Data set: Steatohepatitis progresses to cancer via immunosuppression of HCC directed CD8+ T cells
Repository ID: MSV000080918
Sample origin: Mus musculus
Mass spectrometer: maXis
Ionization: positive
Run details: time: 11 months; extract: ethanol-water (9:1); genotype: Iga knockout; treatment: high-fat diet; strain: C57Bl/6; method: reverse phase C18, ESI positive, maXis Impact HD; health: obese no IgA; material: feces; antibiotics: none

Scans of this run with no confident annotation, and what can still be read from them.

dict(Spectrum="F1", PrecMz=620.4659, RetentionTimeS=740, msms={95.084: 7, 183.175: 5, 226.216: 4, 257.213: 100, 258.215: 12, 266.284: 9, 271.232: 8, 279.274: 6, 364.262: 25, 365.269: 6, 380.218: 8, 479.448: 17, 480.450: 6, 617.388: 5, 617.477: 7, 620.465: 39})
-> Tentatively the lipid PE O-28:1 (C33H66NO7P, [M+H]+).
Peak formulas, by exact mass: 183.175 C12H23O+ | 226.216 C14H28NO+ | 257.213 C15H29O3+ | 266.284 C18H36N+ | 364.262 C18H39NO4P+ | 380.218 C17H35NO6P+ | 479.448 C31H59O3+ | 620.465 C33H67NO7P+ precursor

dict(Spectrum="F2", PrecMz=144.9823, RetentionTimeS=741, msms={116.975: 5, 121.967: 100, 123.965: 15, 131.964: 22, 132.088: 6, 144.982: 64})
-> Likely inorganic or metal-containing ion.

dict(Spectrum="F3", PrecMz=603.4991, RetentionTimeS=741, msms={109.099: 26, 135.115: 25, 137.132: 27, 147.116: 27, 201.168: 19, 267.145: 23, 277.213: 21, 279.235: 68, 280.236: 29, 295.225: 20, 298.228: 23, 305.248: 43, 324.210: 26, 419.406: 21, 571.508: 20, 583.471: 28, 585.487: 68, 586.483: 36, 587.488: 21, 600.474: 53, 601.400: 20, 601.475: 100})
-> Ion formula probably C38H67O5+.

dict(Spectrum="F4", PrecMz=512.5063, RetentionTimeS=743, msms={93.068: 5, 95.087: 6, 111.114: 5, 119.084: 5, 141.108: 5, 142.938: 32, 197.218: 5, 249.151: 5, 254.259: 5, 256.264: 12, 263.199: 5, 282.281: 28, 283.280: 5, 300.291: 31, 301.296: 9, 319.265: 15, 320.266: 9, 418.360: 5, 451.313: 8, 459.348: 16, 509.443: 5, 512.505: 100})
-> Ion formula probably C32H66NO3+. This scan alone may not settle the call.

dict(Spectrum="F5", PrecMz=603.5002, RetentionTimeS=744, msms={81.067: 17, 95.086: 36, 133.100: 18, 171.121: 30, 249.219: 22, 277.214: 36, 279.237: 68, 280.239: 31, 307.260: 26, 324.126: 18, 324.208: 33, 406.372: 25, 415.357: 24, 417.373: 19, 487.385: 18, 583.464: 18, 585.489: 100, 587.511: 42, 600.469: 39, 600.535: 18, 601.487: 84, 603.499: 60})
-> Ion formula C38H67O5+; adduct and structure open.

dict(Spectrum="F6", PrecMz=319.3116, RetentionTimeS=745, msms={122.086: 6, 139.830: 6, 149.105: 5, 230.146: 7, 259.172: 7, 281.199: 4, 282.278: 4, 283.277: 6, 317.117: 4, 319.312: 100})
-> Ion formula probably C21H39N2+. This scan alone may not settle the call.

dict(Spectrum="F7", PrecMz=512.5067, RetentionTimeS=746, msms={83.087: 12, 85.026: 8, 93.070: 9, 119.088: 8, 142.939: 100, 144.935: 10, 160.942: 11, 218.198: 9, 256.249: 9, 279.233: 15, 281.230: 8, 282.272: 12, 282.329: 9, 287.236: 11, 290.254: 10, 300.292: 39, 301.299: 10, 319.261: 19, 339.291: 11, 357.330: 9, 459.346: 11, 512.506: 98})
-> Ion formula probably C32H66NO3+. This scan alone may not settle the call.

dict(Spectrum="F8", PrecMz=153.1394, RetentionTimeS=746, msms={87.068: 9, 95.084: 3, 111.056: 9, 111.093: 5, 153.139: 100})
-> Ion formula probably C9H17N2+.

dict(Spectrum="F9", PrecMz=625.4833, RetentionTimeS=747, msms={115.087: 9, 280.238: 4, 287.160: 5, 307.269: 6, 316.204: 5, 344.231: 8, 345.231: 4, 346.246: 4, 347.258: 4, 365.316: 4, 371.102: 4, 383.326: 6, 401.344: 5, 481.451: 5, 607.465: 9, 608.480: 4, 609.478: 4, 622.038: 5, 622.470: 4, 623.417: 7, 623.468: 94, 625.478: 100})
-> Ion formula probably C38H66NaO5+. This ion alone may not settle the call.

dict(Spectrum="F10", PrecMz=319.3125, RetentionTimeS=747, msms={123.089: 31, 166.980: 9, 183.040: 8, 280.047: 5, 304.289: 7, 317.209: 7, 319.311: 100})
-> Ion formula probably C21H39N2+. This scan alone may not settle the call.

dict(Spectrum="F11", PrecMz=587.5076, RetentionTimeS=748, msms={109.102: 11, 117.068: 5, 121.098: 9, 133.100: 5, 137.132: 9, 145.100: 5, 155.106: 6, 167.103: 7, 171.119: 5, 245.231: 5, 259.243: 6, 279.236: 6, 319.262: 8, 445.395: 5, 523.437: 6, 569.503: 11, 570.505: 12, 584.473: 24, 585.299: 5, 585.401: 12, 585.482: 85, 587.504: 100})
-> Ion formula probably C38H67O4+. This scan alone may not settle the call.

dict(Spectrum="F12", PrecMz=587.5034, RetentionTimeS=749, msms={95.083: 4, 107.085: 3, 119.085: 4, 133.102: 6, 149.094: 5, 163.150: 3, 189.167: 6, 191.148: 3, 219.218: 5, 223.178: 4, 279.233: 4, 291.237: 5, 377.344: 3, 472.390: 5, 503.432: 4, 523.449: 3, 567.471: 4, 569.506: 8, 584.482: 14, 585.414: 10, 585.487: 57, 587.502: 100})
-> Ion formula probably C38H67O4+. This scan alone may not settle the call.

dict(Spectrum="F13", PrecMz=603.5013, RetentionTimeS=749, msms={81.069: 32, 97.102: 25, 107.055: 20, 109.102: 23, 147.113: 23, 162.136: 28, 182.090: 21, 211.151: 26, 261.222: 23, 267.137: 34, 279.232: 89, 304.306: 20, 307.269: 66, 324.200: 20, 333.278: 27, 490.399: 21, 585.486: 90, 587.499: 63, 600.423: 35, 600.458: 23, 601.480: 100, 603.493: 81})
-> Losses from the precursor: H2O to 585.486. By mass alone: 109.102 C8H13+, 97.102 C7H13+. No formula scored well. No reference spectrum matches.

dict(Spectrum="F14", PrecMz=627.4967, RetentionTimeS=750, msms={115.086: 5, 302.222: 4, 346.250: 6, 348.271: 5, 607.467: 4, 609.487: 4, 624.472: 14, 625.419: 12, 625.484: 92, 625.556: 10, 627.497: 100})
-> Ion formula probably C38H68NaO5+. This ion alone may not settle the call.

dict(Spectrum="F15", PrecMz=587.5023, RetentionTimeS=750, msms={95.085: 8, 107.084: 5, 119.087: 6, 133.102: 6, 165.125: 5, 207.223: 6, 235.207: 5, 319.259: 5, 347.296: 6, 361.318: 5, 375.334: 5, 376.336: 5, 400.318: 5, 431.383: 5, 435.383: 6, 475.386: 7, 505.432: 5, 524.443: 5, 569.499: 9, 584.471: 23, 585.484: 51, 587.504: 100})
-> Ion formula probably C38H67O4+. This scan alone may not settle the call.

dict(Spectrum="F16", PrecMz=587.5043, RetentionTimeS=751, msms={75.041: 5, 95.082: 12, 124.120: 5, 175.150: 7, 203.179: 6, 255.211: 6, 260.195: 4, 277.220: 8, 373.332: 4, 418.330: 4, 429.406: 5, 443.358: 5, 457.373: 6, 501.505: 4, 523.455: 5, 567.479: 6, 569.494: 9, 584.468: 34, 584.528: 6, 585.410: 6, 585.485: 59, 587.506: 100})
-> Ion formula probably C38H67O4+.

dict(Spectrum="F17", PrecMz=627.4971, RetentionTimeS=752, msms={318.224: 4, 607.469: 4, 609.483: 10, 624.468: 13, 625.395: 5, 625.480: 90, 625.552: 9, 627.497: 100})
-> Ion formula probably C38H68NaO5+. This ion alone may not settle the call.

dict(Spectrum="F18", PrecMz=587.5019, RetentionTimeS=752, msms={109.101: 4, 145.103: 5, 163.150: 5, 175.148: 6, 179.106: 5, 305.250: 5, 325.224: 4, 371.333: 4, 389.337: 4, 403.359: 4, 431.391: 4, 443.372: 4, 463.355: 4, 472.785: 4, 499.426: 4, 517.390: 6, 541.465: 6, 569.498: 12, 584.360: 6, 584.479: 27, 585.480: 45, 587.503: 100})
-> Ion formula probably C38H67O4+. This scan alone may not settle the call.

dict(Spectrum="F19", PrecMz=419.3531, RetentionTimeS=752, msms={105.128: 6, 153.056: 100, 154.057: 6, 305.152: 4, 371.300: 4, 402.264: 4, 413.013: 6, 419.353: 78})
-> Ion formula probably C27H47O3+.
Peak formulas, by exact mass: 153.056 C8H9O3+ | 419.353 C27H47O3+ precursor
Candidates for C27H46O3 [M+H]+, with the chance of each: methyl 4-nonadecoxybenzoate, CCCCCCCCCCCCCCCCCCCOc1ccc(C(=O)OC)cc1 0.12 | none of these 0.88

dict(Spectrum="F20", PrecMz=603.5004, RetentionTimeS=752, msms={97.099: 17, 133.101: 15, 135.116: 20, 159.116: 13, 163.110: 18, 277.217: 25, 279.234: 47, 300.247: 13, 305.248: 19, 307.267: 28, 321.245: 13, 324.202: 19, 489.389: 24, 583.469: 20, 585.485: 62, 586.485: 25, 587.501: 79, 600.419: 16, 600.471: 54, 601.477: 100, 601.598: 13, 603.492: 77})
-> Losses from the precursor: H2O to 585.485. By mass alone: 133.101 C10H13+. No formula scored well. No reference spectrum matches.

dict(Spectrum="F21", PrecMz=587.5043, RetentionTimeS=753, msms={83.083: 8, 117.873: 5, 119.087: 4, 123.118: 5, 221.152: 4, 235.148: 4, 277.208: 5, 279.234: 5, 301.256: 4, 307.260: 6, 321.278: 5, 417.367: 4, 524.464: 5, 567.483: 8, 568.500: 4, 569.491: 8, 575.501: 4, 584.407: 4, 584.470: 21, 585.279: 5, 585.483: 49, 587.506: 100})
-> Ion formula probably C38H67O4+. This scan alone may not settle the call.

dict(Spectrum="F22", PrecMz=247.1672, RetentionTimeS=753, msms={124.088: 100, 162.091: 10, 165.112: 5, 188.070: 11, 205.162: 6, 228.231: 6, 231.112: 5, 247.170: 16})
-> Ion formula probably C12H19N6+. This scan alone may not settle the call. Much of the strong signal is not assigned to this ion.
